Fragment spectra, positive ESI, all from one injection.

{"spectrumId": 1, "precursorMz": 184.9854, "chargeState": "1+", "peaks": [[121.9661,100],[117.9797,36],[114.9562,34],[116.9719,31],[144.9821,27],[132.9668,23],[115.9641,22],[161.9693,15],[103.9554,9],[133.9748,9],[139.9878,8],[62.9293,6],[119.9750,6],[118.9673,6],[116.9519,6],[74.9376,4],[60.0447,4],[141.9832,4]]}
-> Reads as inorganic or metal-containing ion. Confidence 0.80. RT = 5.8 min

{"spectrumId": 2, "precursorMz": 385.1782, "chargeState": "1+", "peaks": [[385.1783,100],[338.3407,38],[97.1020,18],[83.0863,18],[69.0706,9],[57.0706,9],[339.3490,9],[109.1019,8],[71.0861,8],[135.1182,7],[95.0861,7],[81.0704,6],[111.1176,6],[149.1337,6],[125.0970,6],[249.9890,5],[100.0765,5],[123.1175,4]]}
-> Fragments with one fitting formula: 123.1175 C9H15+, 111.1176 C8H15+, 109.1019 C8H13+, 100.0765 C5H10NO+, 97.1020 C7H13+, 95.0861 C7H11+, 83.0863 C6H11+, 81.0704 C6H9+, 71.0861 C5H11+, 69.0706 C5H9+, 57.0706 C4H9+. RT = 5.8 min

{"spectrumId": 3, "precursorMz": 589.4100, "chargeState": "1+", "peaks": [[589.4054,100,"C33H58NaO7+ precursor"],[333.1656,14,"C17H26NaO5+"],[261.1465,13],[449.3333,8],[335.1878,7],[385.1821,7],[81.0703,4,"C6H9+"],[291.1971,4,"C18H27O3+"],[334.1755,4,"C17H27NaO5+•"],[95.0861,4,"C7H11+"],[57.0705,3,"C4H9+"],[71.0861,3,"C5H11+"],[123.0815,3],[107.0861,3,"C8H11+"],[289.1805,3,"C18H25O3+"],[93.0705,2,"C7H9+"],[97.0654,2,"C6H9O+"],[85.1016,2,"C6H13+"]]}
-> Tentative composition C33H58NaO7+. This scan alone may not settle the call. Confidence 0.75. RT = 5.8 min

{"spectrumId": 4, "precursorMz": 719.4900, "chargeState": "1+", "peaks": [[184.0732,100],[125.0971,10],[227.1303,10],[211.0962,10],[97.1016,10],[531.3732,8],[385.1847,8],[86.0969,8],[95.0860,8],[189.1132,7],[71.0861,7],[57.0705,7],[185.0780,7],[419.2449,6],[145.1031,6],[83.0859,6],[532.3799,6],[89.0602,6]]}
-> Fragments with one fitting formula: 97.1016 C7H13+, 95.0860 C7H11+, 89.0602 C4H9O2+, 86.0969 C5H12N+, 83.0859 C6H11+, 71.0861 C5H11+, 57.0705 C4H9+. RT = 5.8 min

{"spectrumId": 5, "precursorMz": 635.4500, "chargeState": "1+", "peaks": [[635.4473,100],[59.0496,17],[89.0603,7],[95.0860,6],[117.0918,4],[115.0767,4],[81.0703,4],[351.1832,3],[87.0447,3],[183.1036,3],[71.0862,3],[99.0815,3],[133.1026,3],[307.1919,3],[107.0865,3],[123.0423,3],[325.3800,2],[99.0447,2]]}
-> Fragments with one fitting formula: 117.0918 C6H13O2+, 107.0865 C8H11+, 99.0815 C6H11O+, 99.0447 C5H7O2+, 95.0860 C7H11+, 89.0603 C4H9O2+, 87.0447 C4H7O2+, 81.0703 C6H9+, 71.0862 C5H11+, 59.0496 C3H7O+. RT = 5.8 min

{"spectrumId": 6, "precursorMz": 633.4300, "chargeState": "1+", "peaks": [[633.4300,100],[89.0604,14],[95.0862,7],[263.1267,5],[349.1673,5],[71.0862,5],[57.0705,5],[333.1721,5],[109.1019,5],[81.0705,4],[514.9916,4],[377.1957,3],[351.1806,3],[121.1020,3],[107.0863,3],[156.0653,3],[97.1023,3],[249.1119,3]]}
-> Fragments with one fitting formula: 121.1020 C9H13+, 109.1019 C8H13+, 107.0863 C8H11+, 95.0862 C7H11+, 89.0604 C4H9O2+, 81.0705 C6H9+, 71.0862 C5H11+, 57.0705 C4H9+. RT = 5.8 min

{"spectrumId": 7, "precursorMz": 582.4604, "chargeState": "1+", "peaks": [[73.0286,100,"C3H5O2+"],[89.0596,86,"C4H9O2+"],[133.0859,60,"C6H13O3+"],[71.0857,53,"C5H11+"],[57.0703,35,"C4H9+"],[85.1012,33,"C6H13+"],[153.0928,28],[95.0498,24,"C6H7O+"],[409.3375,20],[95.0862,19,"C7H11+"],[111.0812,19,"C7H11O+"],[81.0704,19,"C6H9+"],[69.0455,18],[163.1124,18,"C11H15O+"],[99.0444,17,"C5H7O2+"],[183.1033,16,"C13H13N+•"],[109.1017,15,"C8H13+"],[93.0704,11,"C7H9+"]]}
-> Ion C30H64NO9+, likely [M+NH4]+ of C30H60O9; structure open. This scan alone may not settle the call. Confidence 0.72. RT = 5.8 min.
Candidates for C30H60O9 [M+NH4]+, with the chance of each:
CCCCCCCCCCCCCCCC(=O)OCCOCCOCCOCCOCCOCCOCCO: 50%
none of these: 50%

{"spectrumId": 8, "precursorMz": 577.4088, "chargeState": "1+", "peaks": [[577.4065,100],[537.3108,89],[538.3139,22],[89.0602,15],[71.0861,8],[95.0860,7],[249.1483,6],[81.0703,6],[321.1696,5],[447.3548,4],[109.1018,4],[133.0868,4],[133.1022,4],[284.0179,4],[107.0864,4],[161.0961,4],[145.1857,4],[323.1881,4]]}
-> Tentative composition C32H58NaO7+. This scan alone may not settle the call. RT = 5.8 min

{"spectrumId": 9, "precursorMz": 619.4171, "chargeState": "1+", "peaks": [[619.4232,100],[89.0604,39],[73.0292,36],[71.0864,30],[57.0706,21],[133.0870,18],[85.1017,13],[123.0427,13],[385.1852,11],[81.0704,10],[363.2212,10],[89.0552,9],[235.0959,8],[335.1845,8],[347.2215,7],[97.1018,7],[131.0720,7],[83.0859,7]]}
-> Fragments with one fitting formula: 97.1018 C7H13+, 89.0604 C4H9O2+, 85.1017 C6H13+, 83.0859 C6H11+, 81.0704 C6H9+, 73.0292 C3H5O2+, 71.0864 C5H11+, 57.0706 C4H9+. RT = 5.8 min

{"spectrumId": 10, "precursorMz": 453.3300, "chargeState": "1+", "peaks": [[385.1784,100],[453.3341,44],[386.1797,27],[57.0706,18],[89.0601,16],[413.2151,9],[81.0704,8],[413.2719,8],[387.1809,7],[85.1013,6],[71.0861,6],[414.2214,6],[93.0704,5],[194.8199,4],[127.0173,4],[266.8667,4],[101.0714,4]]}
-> Fragments with one fitting formula: 89.0601 C4H9O2+, 85.1013 C6H13+, 81.0704 C6H9+, 71.0861 C5H11+, 57.0706 C4H9+. RT = 5.8 min

{"spectrumId": 11, "precursorMz": 691.4700, "chargeState": "1+", "peaks": [[691.4736,100,"C38H68NaO9+ precursor"],[125.0960,29],[211.0971,25,"C11H15O4+"],[89.0605,24],[81.0706,20,"C6H9+"],[97.1015,16,"C7H13+"],[249.1120,15,"C14H17O4+"],[57.0705,9,"C4H9+"],[71.0861,9,"C5H11+"],[184.0754,8],[107.0863,8,"C8H11+"],[183.1017,8,"C10H15O3+"],[83.0861,7,"C6H11+"],[503.3776,7],[209.0797,7],[69.0704,7,"C5H9+"],[55.0549,6,"C4H7+"],[452.2278,6]]}
-> Tentative composition C38H68NaO9+. RT = 5.8 min

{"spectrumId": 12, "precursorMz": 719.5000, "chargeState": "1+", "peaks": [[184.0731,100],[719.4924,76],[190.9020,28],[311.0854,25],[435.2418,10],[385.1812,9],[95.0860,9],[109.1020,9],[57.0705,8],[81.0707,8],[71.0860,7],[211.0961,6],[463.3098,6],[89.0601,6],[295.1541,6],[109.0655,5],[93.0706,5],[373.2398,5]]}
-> Fragments with one fitting formula: 109.1020 C8H13+, 109.0655 C7H9O+, 95.0860 C7H11+, 93.0706 C7H9+, 89.0601 C4H9O2+, 81.0707 C6H9+, 71.0860 C5H11+, 57.0705 C4H9+. RT = 5.8 min

{"spectrumId": 13, "precursorMz": 489.3516, "chargeState": "1+", "peaks": [[233.1144,100,"C12H18NaO3+"],[489.3540,30,"C28H50NaO5+ precursor"],[234.1176,14],[89.0597,2],[133.0858,1],[251.1248,1],[391.3392,1]]}
-> Tentative composition C28H50NaO5+. Confidence 0.58. RT = 5.9 min

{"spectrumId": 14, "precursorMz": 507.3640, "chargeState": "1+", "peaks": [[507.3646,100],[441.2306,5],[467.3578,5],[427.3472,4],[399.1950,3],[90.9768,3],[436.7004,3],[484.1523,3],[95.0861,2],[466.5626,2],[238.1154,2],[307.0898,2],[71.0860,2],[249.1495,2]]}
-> Tentative composition C28H52NaO6+. This scan alone may not settle the call. RT = 5.9 min

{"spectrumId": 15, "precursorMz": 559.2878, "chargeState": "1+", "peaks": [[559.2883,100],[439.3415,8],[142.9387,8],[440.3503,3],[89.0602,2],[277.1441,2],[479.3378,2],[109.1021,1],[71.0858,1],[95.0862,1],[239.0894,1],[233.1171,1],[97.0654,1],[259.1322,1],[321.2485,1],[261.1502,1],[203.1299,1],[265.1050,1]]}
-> Fragments with one fitting formula: 109.1021 C8H13+, 97.0654 C6H9O+, 95.0862 C7H11+, 89.0602 C4H9O2+, 71.0858 C5H11+. RT = 5.9 min

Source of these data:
Sample origin: Homo sapiens
Instrument: Q Exactive
Preparation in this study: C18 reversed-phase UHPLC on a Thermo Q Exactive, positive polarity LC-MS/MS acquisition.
Material: feces
Method: C18 RP-UHPLC, positive mode, Q Exactive
Project: ONR HumanStudy
Keywords: Sleep
